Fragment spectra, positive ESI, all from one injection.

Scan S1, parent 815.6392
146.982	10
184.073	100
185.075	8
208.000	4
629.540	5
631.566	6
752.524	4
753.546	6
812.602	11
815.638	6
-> Likely the lipid PC 38:2 (C46H88NO8P, [M+H]+). The selected precursor is its M+1 isotope peak. Confidence 0.74. It comes off at 8.0 min.

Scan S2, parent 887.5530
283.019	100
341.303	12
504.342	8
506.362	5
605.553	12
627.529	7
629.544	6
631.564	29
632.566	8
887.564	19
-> Tentatively the lipid PI 36:2 (C45H83O13P, [M+Na]+). The selected precursor is its M+2 isotope peak. Confidence 0.51. It comes off at 8.5 min.

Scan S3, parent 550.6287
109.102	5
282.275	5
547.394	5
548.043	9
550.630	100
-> Best ion formula, uncertain: C38H80N+. It comes off at 10.9 min.

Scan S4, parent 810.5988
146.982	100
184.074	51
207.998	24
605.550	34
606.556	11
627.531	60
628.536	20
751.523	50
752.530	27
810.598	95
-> Composition C44H86NNaO8P+; not identified further. A better scan would help confirm this. Confidence 0.93. It comes off at 13.2 min.
Annotated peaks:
810.598 = C44H86NNaO8P+ precursor
751.523 = C41H77NaO8P+ loss of C3H9N
627.531 = C39H72NaO4+
207.998 = C3H8NNaO6P+
146.982 = C2H5NaO4P+

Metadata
Source given for the study: food metagenome
Mass spectrometer: maXis
Preparation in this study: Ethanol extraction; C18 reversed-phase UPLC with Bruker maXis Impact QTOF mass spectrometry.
Extract: ethanol
Method: C18 RP-UPLC, Bruker maXis Impact QTOF
Material: food
Data set: ONR - Human Diet - QTOF
Repository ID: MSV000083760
